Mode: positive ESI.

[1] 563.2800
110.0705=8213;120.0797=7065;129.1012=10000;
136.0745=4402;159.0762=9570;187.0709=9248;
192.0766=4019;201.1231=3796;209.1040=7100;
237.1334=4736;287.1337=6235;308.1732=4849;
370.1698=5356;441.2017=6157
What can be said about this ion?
Small ions: 110.0705 C5H8N3+. Possible markers: 110.0705 (histidine immonium). No confident formula. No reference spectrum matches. RT 4.0 min.

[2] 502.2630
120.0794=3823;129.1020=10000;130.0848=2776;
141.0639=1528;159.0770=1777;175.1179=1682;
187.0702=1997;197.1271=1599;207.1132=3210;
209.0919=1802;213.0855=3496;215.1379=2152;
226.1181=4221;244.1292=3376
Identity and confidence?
No confident formula. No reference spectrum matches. RT 4.0 min.

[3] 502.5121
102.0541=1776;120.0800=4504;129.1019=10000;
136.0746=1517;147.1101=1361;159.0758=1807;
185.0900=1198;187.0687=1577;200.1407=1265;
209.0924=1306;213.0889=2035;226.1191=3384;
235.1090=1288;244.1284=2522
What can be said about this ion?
Small ions: 159.0758 C6H11N2O3+, 102.0541 C4H8NO2+. No confident formula. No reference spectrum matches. RT 4.0 min.

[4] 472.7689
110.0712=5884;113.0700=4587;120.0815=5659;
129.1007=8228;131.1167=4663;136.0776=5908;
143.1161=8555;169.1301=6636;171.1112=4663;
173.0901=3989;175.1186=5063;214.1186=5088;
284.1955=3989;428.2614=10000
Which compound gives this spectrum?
Small ions: 113.0700 C5H9N2O+. No confident formula. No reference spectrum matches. RT 4.0 min.

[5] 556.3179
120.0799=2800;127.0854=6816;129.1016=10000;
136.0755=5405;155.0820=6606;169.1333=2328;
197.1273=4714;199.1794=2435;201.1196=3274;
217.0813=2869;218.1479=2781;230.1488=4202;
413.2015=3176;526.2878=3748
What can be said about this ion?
Small ions: 169.1333 C9H17N2O+, 136.0755 C8H10NO+. Possible markers: 136.0755 (tyrosine immonium). No confident formula. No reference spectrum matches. RT 4.1 min.

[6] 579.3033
110.0708=10000 "C5H8N3+";120.0786=6558;129.1021=7129;
136.0744=7173 "C8H10NO+";147.1106=2947;175.0712=3127;
183.1478=4060 "C10H19N2O+";201.0866=3926;201.1263=3354 "C14H17O+";
226.1575=3293 "C16H20N+";235.1158=5923;251.0989=2871 "C8H11N8O2+";
257.1362=2766 "C13H21O5+";283.1450=2932
Best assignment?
Tentative composition C29H39N8O5+. (p = 0.51). RT 4.1 min.

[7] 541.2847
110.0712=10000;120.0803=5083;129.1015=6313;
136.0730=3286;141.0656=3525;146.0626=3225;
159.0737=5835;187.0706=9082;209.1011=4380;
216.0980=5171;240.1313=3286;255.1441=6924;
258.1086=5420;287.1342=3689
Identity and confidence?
No confident formula. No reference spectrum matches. RT 4.1 min.

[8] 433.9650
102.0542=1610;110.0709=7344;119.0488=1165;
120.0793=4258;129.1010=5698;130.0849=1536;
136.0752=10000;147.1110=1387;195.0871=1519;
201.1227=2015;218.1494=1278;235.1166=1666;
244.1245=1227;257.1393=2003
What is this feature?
Small ions: 136.0752 C8H10NO+, 102.0542 C4H8NO2+. Possible markers: 136.0752 (tyrosine immonium). No confident formula. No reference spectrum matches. RT 4.1 min.

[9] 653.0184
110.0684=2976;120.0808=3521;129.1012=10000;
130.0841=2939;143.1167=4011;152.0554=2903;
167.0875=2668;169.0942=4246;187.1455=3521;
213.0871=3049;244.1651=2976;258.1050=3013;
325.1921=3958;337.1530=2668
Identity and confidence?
No confident formula. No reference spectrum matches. RT 4.1 min.

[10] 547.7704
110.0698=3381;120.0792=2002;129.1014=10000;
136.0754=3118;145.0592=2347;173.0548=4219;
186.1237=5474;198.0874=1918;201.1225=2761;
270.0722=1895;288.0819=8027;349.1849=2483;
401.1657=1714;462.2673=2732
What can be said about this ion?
Small ions: 173.0548 C6H9N2O4+, 136.0754 C8H10NO+. Possible markers: 136.0754 (tyrosine immonium). No confident formula. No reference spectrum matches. RT 4.1 min.

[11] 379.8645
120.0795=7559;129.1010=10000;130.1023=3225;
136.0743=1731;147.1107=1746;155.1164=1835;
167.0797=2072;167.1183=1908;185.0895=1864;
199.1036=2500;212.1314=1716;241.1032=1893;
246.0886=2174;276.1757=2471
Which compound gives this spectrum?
No confident formula. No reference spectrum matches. RT 4.1 min.

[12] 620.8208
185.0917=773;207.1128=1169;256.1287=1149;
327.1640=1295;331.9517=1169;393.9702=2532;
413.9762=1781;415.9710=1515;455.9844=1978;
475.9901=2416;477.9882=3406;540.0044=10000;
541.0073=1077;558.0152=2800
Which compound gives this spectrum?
Reads as inorganic or metal-containing ion. (p = 0.80). RT 4.1 min.

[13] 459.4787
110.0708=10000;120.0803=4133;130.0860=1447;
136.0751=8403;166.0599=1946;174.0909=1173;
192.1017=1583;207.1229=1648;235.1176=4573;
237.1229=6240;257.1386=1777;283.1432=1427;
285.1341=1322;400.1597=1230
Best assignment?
Small ions: 136.0751 C8H10NO+, 130.0860 C6H12NO2+. Possible markers: 136.0751 (tyrosine immonium). No confident formula. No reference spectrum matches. RT 4.1 min.

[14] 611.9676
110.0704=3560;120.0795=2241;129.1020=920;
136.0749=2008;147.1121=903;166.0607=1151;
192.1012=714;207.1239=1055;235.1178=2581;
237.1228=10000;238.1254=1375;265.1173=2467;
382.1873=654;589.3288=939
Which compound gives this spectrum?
Small ions: 147.1121 C6H15N2O2+, 110.0704 C5H8N3+. Possible markers: 110.0704 (histidine immonium). No confident formula. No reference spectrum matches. RT 4.1 min.

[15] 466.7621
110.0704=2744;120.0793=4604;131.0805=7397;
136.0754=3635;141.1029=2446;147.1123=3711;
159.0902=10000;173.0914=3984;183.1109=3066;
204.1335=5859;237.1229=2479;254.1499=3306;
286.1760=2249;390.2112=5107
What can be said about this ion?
Small ions: 173.0914 C7H13N2O3+, 159.0902 C10H11N2+, 147.1123 C6H15N2O2+, 136.0754 C8H10NO+, 131.0805 C5H11N2O2+, 110.0704 C5H8N3+. Possible markers: 159.0902 (tryptophan immonium), 136.0754 (tyrosine immonium), 110.0704 (histidine immonium). No confident formula. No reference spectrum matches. RT 4.1 min.

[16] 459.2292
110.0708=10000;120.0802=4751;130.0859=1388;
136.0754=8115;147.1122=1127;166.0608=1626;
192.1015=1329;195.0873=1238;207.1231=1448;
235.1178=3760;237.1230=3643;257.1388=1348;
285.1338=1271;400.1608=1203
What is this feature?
Small ions: 147.1122 C6H15N2O2+, 136.0754 C8H10NO+, 130.0859 C6H12NO2+. Possible markers: 136.0754 (tyrosine immonium). No confident formula. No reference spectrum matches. RT 4.2 min.

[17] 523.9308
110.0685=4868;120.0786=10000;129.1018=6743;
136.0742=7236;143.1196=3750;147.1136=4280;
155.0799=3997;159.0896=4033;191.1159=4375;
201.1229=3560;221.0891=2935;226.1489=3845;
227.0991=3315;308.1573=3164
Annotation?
No confident formula. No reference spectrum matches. RT 4.2 min.

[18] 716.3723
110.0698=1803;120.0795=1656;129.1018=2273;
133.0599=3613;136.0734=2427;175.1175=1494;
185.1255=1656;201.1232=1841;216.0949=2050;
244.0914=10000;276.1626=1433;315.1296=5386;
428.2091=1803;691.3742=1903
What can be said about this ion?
No confident formula. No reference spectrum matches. RT 4.6 min.

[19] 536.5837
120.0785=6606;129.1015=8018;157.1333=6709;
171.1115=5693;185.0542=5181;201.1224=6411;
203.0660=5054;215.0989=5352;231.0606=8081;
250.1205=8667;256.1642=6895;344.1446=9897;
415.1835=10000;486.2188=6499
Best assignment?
Small ions: 157.1333 C8H17N2O+. No confident formula. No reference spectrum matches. RT 4.6 min.

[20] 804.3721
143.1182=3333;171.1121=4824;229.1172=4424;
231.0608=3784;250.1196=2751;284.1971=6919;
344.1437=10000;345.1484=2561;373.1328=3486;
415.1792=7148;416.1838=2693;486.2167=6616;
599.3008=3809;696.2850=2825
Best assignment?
Small ions: 171.1121 C8H15N2O2+. No confident formula. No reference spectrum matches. RT 4.6 min.

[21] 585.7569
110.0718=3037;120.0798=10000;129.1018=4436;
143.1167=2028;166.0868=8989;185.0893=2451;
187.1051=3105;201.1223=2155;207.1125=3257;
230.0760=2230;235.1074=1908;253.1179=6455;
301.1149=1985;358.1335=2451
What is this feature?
No confident formula. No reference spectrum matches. RT 4.6 min.

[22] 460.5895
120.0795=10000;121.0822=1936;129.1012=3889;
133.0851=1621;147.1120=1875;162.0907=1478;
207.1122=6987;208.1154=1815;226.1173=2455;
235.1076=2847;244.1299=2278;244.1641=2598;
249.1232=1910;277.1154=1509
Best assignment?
Small ions: 147.1120 C6H15N2O2+. No confident formula. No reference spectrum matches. RT 4.6 min.

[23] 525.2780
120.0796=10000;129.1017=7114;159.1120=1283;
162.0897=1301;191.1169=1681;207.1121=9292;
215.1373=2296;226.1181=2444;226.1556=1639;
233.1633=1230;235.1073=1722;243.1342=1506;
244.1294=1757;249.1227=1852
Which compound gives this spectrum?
Small ions: 159.1120 C7H15N2O2+. No confident formula. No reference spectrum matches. RT 4.6 min.

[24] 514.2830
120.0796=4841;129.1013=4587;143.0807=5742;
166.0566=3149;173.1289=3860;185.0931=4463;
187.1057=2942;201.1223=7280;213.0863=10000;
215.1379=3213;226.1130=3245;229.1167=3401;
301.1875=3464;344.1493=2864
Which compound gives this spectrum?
Small ions: 143.0807 C6H11N2O2+. No confident formula. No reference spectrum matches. RT 4.6 min.

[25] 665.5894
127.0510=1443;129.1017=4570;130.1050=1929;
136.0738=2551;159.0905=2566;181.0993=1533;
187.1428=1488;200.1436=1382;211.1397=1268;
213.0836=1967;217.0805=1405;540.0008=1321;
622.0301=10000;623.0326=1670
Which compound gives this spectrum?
Small ions: 159.0905 C10H11N2+. Possible markers: 159.0905 (tryptophan immonium). No confident formula. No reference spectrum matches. RT 4.6 min.

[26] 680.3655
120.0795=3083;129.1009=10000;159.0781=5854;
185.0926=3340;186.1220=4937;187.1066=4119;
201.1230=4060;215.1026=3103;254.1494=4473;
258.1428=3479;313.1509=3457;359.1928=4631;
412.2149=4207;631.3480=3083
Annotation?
No confident formula. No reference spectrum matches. RT 4.7 min.

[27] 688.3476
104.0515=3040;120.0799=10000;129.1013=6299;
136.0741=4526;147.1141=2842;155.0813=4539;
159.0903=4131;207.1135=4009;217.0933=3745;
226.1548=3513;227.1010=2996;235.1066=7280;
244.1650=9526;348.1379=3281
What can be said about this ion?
Small ions: 159.0903 C10H11N2+. Possible markers: 159.0903 (tryptophan immonium). No confident formula. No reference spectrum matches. RT 4.7 min.

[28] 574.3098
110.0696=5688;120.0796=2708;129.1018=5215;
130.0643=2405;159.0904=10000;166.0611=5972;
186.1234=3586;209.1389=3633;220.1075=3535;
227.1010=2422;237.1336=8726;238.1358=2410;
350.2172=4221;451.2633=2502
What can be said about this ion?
Small ions: 159.0904 C10H11N2+, 130.0643 C9H8N+. Possible markers: 159.0904 (tryptophan immonium), 130.0643 (indole methylene). No confident formula. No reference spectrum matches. RT 4.7 min.

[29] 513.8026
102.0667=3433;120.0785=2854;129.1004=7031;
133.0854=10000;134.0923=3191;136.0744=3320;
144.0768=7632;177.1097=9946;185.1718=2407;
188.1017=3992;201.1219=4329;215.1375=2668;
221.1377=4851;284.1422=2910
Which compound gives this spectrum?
Small ions: 133.0854 C6H13O3+. Possible markers: 133.0854 (polyethylene glycol unit). No confident formula. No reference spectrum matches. RT 4.8 min.

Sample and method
Organism: Homo sapiens
MS platform: maXis
Preparation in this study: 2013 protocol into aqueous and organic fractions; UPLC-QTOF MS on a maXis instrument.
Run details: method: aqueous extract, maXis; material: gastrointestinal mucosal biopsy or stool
Data set: Human dataset
Keywords: Human, Gastrointestinal tract
